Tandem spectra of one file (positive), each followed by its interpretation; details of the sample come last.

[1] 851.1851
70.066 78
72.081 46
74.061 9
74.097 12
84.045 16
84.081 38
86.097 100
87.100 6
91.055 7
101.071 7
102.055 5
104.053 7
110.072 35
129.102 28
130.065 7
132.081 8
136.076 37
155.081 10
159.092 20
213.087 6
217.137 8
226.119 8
Fragments with one fitting formula: 110.072 C5H8N3+, 86.097 C5H12N+, 84.081 C5H10N+, 72.081 C4H10N+, 70.066 C4H8N+. Possible markers: 110.072 (histidine immonium), 86.097 (leucine or isoleucine immonium), 84.081 (lysine or pipecolate immonium). Observed at 9.2 min.

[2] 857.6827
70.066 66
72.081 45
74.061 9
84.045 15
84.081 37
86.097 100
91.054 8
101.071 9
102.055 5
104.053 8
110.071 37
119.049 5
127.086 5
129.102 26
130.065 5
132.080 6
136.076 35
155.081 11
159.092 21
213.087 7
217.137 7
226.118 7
Fragments with one fitting formula: 110.071 C5H8N3+, 86.097 C5H12N+, 84.081 C5H10N+, 72.081 C4H10N+, 70.066 C4H8N+. Possible markers: 110.071 (histidine immonium), 86.097 (leucine or isoleucine immonium), 84.081 (lysine or pipecolate immonium). Observed at 9.4 min.

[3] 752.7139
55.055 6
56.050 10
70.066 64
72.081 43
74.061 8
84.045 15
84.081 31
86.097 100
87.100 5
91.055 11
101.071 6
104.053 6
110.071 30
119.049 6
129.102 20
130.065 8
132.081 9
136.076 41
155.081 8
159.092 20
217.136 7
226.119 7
Fragments with one fitting formula: 110.071 C5H8N3+, 86.097 C5H12N+, 84.081 C5H10N+, 72.081 C4H10N+, 70.066 C4H8N+. Possible markers: 110.071 (histidine immonium), 86.097 (leucine or isoleucine immonium), 84.081 (lysine or pipecolate immonium). Observed at 9.2 min.

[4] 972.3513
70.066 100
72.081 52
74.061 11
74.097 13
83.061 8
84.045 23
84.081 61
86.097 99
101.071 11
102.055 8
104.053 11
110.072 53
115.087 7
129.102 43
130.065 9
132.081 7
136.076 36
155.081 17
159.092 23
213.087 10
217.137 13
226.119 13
Fragments with one fitting formula: 110.072 C5H8N3+, 86.097 C5H12N+, 84.081 C5H10N+, 72.081 C4H10N+, 70.066 C4H8N+. Possible markers: 110.072 (histidine immonium), 86.097 (leucine or isoleucine immonium), 84.081 (lysine or pipecolate immonium). Observed at 9.3 min.

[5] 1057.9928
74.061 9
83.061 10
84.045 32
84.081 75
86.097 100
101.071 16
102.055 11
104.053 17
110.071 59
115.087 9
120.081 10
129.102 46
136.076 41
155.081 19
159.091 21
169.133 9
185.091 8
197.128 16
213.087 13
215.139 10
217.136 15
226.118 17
Fragments with one fitting formula: 110.071 C5H8N3+, 101.071 C4H9N2O+, 86.097 C5H12N+, 84.081 C5H10N+, 84.045 C4H6NO+. Possible markers: 110.071 (histidine immonium), 86.097 (leucine or isoleucine immonium), 84.081 (lysine or pipecolate immonium). Observed at 9.4 min.

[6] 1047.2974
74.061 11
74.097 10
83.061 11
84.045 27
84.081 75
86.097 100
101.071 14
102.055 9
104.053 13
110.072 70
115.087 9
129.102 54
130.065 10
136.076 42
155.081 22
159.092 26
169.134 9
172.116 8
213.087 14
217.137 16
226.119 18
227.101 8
Fragments with one fitting formula: 110.072 C5H8N3+, 101.071 C4H9N2O+, 86.097 C5H12N+, 84.081 C5H10N+, 84.045 C4H6NO+. Possible markers: 110.072 (histidine immonium), 86.097 (leucine or isoleucine immonium), 84.081 (lysine or pipecolate immonium). Observed at 9.4 min.

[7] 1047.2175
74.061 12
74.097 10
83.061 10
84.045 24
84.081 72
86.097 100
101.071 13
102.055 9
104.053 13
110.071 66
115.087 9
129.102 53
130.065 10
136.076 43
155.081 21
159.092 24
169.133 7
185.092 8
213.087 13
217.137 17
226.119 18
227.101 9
Fragments with one fitting formula: 110.071 C5H8N3+, 101.071 C4H9N2O+, 86.097 C5H12N+, 84.081 C5H10N+, 84.045 C4H6NO+. Possible markers: 110.071 (histidine immonium), 86.097 (leucine or isoleucine immonium), 84.081 (lysine or pipecolate immonium). Observed at 9.2 min.

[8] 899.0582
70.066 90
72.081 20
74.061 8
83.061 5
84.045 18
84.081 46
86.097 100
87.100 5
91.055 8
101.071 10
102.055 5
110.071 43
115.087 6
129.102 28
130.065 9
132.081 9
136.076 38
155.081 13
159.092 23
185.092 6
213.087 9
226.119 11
Fragments with one fitting formula: 110.071 C5H8N3+, 86.097 C5H12N+, 84.081 C5H10N+, 72.081 C4H10N+, 70.066 C4H8N+. Possible markers: 110.071 (histidine immonium), 86.097 (leucine or isoleucine immonium), 84.081 (lysine or pipecolate immonium). Observed at 9.3 min.

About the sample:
MS platform: Q Exactive HF
Study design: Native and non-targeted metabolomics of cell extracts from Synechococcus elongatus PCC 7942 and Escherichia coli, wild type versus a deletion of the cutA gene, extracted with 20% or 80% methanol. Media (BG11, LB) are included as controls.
Run type: blank
Study: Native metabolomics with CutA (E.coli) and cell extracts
Tags: Native metabolomics, CutA
